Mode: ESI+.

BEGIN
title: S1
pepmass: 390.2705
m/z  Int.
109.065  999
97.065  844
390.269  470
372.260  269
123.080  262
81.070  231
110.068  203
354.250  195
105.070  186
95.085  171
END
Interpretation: Best ion formula, uncertain: C24H37O4+. The selected precursor is its M+1 isotope peak. (p = 0.87). RT = 360 s

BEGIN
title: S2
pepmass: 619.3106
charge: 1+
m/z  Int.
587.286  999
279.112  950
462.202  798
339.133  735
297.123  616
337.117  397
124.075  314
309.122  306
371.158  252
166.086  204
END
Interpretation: Ion C34H43N4O7+, likely [M+H]+ of C34H42N4O7; structure open. (p = 0.90). RT = 329 s.
Candidates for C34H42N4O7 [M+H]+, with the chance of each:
CCC1=C(C)C(Cc2[nH]c(C3c4[nH]c(CC5NC(=O)C(C)=C5CC)c(C)c4C(=O)C3C(=O)OC)c(CCC(=O)O)c2C)NC1=O (in silico): 0.13
something else: 0.87
Peak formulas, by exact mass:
587.286 C33H39N4O6+ (CH4O lost)
462.202 C26H28N3O5+
371.158 C20H23N2O5+
339.133 C19H19N2O4+
337.117 C19H17N2O4+
309.122 C18H17N2O3+
297.123 C17H17N2O3+
279.112 C17H15N2O2+
166.086 C9H12NO2+
124.075 C7H10NO+

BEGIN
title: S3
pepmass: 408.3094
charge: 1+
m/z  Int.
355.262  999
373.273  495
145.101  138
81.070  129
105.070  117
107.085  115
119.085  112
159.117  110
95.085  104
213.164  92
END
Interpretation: [M+NH4]+ of C24H38O4; a weak lead is 7alpha-hydroxy-3-oxo-5beta-cholan-24-oate, CC(CCC(=O)O)C1CCC2C3C(O)CC4CC(=O)CCC4(C)C3CCC12C or something close to it. (p = 0.67). RT = 342 s.
Candidates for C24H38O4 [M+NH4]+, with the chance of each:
Apocholic acid, CC(CCC(=O)O)C1CCC2=C3CCC4CC(O)CCC4(C)C3CC(O)C21C: 0.30
7alpha-hydroxy-3-oxo-5beta-cholan-24-oate, CC(CCC(=O)O)C1CCC2C3C(O)CC4CC(=O)CCC4(C)C3CCC12C: 0.12
something else: 0.58
Peak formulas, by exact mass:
373.273 C24H37O3+ (H2O + NH3 lost)
355.262 C24H35O2+ (2 H2O + NH3 lost)
213.164 C16H21+
159.117 C12H15+
145.101 C11H13+
119.085 C9H11+
107.085 C8H11+
105.070 C8H9+
95.085 C7H11+
81.070 C6H9+

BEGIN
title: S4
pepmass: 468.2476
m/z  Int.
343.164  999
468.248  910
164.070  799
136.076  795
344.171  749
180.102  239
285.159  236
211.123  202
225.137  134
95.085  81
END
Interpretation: Fragments with one fitting formula: 136.076 C8H10NO+, 95.085 C7H11+. Commonly read as 136.076 (tyrosine immonium), though other structures fit. RT = 350 s

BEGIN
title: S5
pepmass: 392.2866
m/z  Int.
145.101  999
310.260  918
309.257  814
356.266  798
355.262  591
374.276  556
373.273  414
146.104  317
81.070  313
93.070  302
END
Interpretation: Likely 12-Ketolithocholic acid, CC(CCC(=O)O)C1CCC2C3CCC4CC(O)CCC4(C)C3CC(=O)C12C or a close isomer (C24H38O4, [M+H]+). The selected precursor is its M+1 isotope peak. (p = 0.78). RT = 371 s

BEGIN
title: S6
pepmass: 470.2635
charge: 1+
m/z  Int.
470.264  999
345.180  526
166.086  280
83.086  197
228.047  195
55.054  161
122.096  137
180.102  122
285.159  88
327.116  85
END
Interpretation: Fragments with one fitting formula: 122.096 C8H12N+, 83.086 C6H11+, 55.054 C4H7+. Ranked ion formulas (unconfirmed): C26H36N3O5+, score 0.39. RT = 353 s

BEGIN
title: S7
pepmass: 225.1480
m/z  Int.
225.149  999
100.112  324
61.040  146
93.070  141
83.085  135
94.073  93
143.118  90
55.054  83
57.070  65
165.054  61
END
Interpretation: Best ion formula, uncertain: C13H21O3+. A better scan would help confirm this. RT = 349 s

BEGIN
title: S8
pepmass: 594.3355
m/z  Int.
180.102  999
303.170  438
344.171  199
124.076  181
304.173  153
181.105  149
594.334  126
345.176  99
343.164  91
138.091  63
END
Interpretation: Ion C33H45N4O6+, likely [M+H]+ of C33H44N4O6; structure open. The selected precursor is its M+1 isotope peak. (p = 0.77). RT = 353 s

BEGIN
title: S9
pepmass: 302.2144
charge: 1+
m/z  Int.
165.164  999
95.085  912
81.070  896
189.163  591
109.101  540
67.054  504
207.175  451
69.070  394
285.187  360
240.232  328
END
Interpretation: Best ion formula, uncertain: C16H32NO2S+. (p = 0.81). RT = 345 s.
Peak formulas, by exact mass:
285.187 C16H29O2S+ (NH3 lost)
240.232 C15H30NO+ (CH2OS lost)
207.175 C14H23O+ (C2H9NOS lost)
189.163 C14H21+
165.164 C12H21+
109.101 C8H13+
95.085 C7H11+
81.070 C6H9+
69.070 C5H9+
67.054 C5H7+

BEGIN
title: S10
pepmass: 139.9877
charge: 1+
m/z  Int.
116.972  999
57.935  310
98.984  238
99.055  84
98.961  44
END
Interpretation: Likely inorganic or metal-containing ion. A better scan would help confirm this. (p = 0.78). RT = 369 s

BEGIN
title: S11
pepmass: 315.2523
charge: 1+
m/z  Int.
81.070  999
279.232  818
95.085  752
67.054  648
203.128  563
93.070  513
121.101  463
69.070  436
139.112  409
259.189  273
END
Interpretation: Tentatively the lipid FA 18:1;O2 (C18H34O4, [M+H]+). (p = 0.55). RT = 329 s.
Peak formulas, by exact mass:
279.232 C18H31O2+ (2 H2O lost)
259.189 C14H27O4+ (C4H8 lost)
203.128 C10H19O4+
139.112 C9H15O+
121.101 C9H13+
95.085 C7H11+
93.070 C7H9+
81.070 C6H9+
69.070 C5H9+
67.054 C5H7+

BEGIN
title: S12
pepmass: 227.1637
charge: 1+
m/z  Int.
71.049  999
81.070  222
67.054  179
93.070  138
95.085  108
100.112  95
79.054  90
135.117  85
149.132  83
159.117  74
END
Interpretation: Tentatively the lipid FA 12:2;O methyl ester (C13H22O3, [M+H]+). (p = 0.59). RT = 353 s.
Peak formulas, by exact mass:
159.117 C12H15+ (CH8O3 lost)
149.132 C11H17+ (C2H6O3 lost)
135.117 C10H15+ (C3H8O3 lost)
95.085 C7H11+
93.070 C7H9+
81.070 C6H9+
79.054 C6H7+
71.049 C4H7O+
67.054 C5H7+

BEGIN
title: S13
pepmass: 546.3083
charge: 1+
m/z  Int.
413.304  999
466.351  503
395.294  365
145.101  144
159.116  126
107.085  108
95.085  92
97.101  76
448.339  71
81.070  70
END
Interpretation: The ion is C27H48NO8S+. RT = 363 s

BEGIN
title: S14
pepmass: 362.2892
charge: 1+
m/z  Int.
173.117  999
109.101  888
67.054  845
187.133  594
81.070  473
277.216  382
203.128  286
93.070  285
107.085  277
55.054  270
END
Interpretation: Ion C19H40NO5+, likely [M+NH4]+ of C19H36O5; structure open. (p = 0.99). RT = 361 s.
Peak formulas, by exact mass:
277.216 C18H29O2+ (CH11NO3 lost)
203.128 C10H19O4+
187.133 C10H19O3+
173.117 C9H17O3+
109.101 C8H13+
107.085 C8H11+
93.070 C7H9+
81.070 C6H9+
67.054 C5H7+
55.054 C4H7+

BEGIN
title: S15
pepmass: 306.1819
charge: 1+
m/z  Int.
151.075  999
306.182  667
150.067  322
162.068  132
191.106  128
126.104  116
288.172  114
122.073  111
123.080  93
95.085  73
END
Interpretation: Losses from the precursor: H2O to 288.172. Fragments with one fitting formula: 123.080 C8H11O+, 95.085 C7H11+. Ranked ion formulas (unconfirmed): C14H29NO4P+, score 0.18. RT = 361 s

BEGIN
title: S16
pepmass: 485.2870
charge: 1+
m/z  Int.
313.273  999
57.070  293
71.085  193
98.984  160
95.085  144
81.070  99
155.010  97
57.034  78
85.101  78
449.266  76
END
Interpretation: Tentatively the lipid LPG 16:0 (C22H45O9P, [M+H]+). (p = 0.67). RT = 361 s.
Peak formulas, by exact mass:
449.266 C22H42O7P+ (2 H2O lost)
313.273 C19H37O3+
155.010 C3H8O5P+
98.984 H4O4P+
95.085 C7H11+
85.101 C6H13+
81.070 C6H9+
71.085 C5H11+
57.070 C4H9+
57.034 C3H5O+

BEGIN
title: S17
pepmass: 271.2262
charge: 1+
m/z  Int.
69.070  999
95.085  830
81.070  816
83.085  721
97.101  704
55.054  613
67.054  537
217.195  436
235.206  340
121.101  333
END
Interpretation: The ion is C16H31O3+. (p = 1.00). RT = 329 s.
Peak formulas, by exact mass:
235.206 C16H27O+ (2 H2O lost)
217.195 C16H25+ (3 H2O lost)
121.101 C9H13+
97.101 C7H13+
95.085 C7H11+
83.085 C6H11+
81.070 C6H9+
69.070 C5H9+
67.054 C5H7+
55.054 C4H7+

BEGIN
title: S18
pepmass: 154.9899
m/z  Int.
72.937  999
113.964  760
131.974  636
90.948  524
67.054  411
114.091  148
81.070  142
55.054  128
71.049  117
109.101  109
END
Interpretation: Likely iron adduct ion: FeC4H7N2O+. (p = 0.95). RT = 363 s

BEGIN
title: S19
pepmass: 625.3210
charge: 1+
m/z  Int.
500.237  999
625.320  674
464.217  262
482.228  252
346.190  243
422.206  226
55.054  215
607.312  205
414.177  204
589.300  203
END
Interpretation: Best ion formula, uncertain: C33H45N4O8+. (p = 0.69). RT = 328 s.
Peak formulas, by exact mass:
625.320 precursor
607.312 C33H43N4O7+ (H2O lost)
589.300 C33H41N4O6+ (2 H2O lost)
500.237 C26H34N3O7+
482.228 C26H32N3O6+
464.217 C26H30N3O5+
422.206 C24H28N3O4+
414.177 C22H26N2O6+•
346.190 C22H24N3O+
55.054 C4H7+

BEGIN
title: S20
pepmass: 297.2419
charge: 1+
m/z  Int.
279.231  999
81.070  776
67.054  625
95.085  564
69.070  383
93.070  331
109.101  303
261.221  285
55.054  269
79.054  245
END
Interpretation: Losses from the precursor: H2O to 279.231, 2 H2O to 261.221. Fragments with one fitting formula: 109.101 C8H13+, 95.085 C7H11+, 93.070 C7H9+, 81.070 C6H9+, 79.054 C6H7+, 69.070 C5H9+, 67.054 C5H7+, 55.054 C4H7+. RT = 338 s

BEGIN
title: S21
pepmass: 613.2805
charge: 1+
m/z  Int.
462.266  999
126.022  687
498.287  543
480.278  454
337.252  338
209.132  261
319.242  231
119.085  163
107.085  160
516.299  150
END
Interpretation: [M+NH4]+ of C26H45NO10S2; a weak lead is 3-Sulfocholyltaurine, CC(CCC(=O)NCCS(=O)(=O)O)C1CCC2C3C(O)CC4CC(OS(=O)(=O)O)CCC4(C)C3CC(O)C12C or something close to it. Class: Steroids and steroid derivatives. (p = 0.52). RT = 337 s.
Candidates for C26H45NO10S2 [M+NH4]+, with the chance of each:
3-Sulfocholyltaurine, CC(CCC(=O)NCCS(=O)(=O)O)C1CCC2C3C(O)CC4CC(OS(=O)(=O)O)CCC4(C)C3CC(O)C12C: 0.26
CC(CCC(=O)NCCS(=O)(=O)O)C1CCC2C3C(OS(=O)(=O)O)CC4CC(O)CCC4(C)C3CC(O)C12C: 0.16
something else: 0.58
Peak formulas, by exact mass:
516.299 C26H46NO7S+ (H3NO3S lost)
480.278 C22H42NO10+
319.242 C24H31+
126.022 C2H8NO3S+
119.085 C9H11+
107.085 C8H11+

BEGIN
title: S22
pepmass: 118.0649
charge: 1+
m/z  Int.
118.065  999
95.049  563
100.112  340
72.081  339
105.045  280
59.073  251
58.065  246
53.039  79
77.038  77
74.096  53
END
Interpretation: The ion is C8H8N+. RT = 357 s

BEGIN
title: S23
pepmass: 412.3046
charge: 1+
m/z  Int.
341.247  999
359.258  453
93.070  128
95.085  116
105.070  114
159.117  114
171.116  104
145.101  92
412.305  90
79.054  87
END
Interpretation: Tentatively Norcholic acid, CC(CC(=O)O)C1CCC2C3C(O)CC4CC(O)CCC4(C)C3CC(O)C12C (C23H38O5, [M+NH4]+). (p = 0.52). RT = 333 s.
Candidates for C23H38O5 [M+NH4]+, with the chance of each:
Norcholic acid, CC(CC(=O)O)C1CCC2C3C(O)CC4CC(O)CCC4(C)C3CC(O)C12C: 0.52
CC(CCC(=O)O)C1CCC2C1C(O)CC1C2C(O)CC2CC(O)CCC21C: 0.08
CC(CCC(=O)O)C1CCC2C3C(O)CC4CC(O)CCC4C3CC(O)C12C: 0.05
Noravicholic acid, CC(CC(=O)O)C1C(O)CC2C3C(O)CC4CC(O)CCC4(C)C3CCC21C: 0.04
CC(CCC(=O)O)C1C(O)CC2C1CCC1C2C(O)CC2CC(O)CCC21C: 0.04
something else: 0.27
Peak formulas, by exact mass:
412.305 precursor
359.258 C23H35O3+ (2 H2O + NH3 lost)
341.247 C23H33O2+ (H9NO3 lost)
171.116 C13H15+
159.117 C12H15+
145.101 C11H13+
105.070 C8H9+
95.085 C7H11+
93.070 C7H9+
79.054 C6H7+

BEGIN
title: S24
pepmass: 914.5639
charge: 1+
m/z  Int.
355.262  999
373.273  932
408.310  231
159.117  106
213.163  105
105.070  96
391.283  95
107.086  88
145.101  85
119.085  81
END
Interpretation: Fragments with one fitting formula: 159.117 C12H15+, 145.101 C11H13+, 119.085 C9H11+, 107.086 C8H11+, 105.070 C8H9+. RT = 327 s

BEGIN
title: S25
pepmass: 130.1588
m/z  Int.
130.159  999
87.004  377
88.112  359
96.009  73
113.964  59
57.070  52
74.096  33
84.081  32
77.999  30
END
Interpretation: The ion is C8H20N+. RT = 366 s

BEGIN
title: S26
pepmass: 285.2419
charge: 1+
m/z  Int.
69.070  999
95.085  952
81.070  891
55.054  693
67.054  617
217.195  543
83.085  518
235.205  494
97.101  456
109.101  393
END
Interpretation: The ion is C17H33O3+. (p = 1.00). RT = 368 s.
Peak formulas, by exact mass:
235.205 C16H27O+ (CH6O2 lost)
217.195 C16H25+ (CH8O3 lost)
109.101 C8H13+
97.101 C7H13+
95.085 C7H11+
83.085 C6H11+
81.070 C6H9+
69.070 C5H9+
67.054 C5H7+
55.054 C4H7+

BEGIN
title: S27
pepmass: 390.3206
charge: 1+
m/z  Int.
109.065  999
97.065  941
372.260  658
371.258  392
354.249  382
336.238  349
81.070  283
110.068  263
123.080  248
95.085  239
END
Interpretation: Best ion formula, uncertain: C21H44NO5+. A better scan would help confirm this. (p = 0.70). RT = 362 s.
Peak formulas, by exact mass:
123.080 C8H11O+
109.065 C7H9O+
97.065 C6H9O+
95.085 C7H11+
81.070 C6H9+

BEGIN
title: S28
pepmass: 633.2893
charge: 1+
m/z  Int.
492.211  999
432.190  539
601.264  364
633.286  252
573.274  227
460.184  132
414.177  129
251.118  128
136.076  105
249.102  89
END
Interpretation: Ion C34H41N4O8+, likely [M+H]+ of C34H40N4O8; structure open. (p = 0.78). RT = 330 s.
Candidates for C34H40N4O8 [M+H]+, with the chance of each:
C=CC1=C(C)C(CC2=NC(=C3c4[nH]c(CC5NC(=O)C(C)=C5CCO)c(C)c4C(=O)C3C(=O)OC)C(CCC(=O)O)C2C)NC1=O (in silico): 0.15
COC(=O)C1C(=O)c2c([nH]c(Cc3[nH]c(C=O)c(C)c3CCO)c2C)C1=C1N=C(CC2NC(=O)C(C)=C2C)C(C)C1CCC(=O)O (in silico): 0.03
something else: 0.82
Peak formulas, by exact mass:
633.286 precursor
601.264 C33H37N4O7+ (CH4O lost)
492.211 C27H30N3O6+
460.184 C26H26N3O5+
432.190 C25H26N3O4+
414.177 C22H26N2O6+•
251.118 C16H15N2O+
249.102 C16H13N2O+
136.076 C8H10NO+

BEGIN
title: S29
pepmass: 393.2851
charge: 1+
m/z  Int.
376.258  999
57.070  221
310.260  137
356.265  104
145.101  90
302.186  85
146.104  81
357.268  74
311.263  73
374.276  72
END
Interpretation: Tentatively CC(C)(C)C(=O)Nc1cc(NC(=O)C(C)(C)C)cc(NC(=O)C(C)(C)C)c1 (C21H33N3O3, [M+NH4]+). (p = 0.61). RT = 371 s.
Candidates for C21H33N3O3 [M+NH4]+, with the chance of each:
CC(C)(C)C(=O)Nc1cc(NC(=O)C(C)(C)C)cc(NC(=O)C(C)(C)C)c1: 0.61
something else: 0.39
Peak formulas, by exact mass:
376.258 C21H34N3O3+ (NH3 lost)
145.101 C11H13+
57.070 C4H9+

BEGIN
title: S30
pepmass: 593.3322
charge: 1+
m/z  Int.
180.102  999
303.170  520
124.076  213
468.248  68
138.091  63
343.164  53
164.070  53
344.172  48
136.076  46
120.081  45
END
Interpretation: [M+H]+ of C33H44N4O6, probably Urobilinogen, CCC1=C(C)C(Cc2[nH]c(Cc3[nH]c(CC4NC(=O)C(C)=C4CC)c(C)c3CCC(=O)O)c(CCC(=O)O)c2C)NC1=O. Class: Tetrapyrroles and derivatives. (p = 0.71). RT = 346 s.
Candidates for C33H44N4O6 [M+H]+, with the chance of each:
Urobilinogen, CCC1=C(C)C(Cc2[nH]c(Cc3[nH]c(CC4NC(=O)C(C)=C4CC)c(C)c3CCC(=O)O)c(CCC(=O)O)c2C)NC1=O: 0.71
CCC1=C(C)C(Cc2[nH]c(Cc3[nH]c(CC4NC(=O)C(CC)=C4C)c(C)c3CCC(=O)O)c(CCC(=O)O)c2C)NC1=O: 0.06
something else: 0.23
Peak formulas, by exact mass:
468.248 C26H34N3O5+
343.164 C19H23N2O4+
303.170 C17H23N2O3+
180.102 C10H14NO2+
164.070 C9H10NO2+
138.091 C8H12NO+
136.076 C8H10NO+
124.076 C7H10NO+
120.081 C8H10N+

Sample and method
Species: Mus musculus
Acquired on: Q Exactive
Extract: 70% methanol
Material: feces
Data set: BAAT knockout mouse metabolome
Keywords: Mouse, bile acid, BAAT
Repository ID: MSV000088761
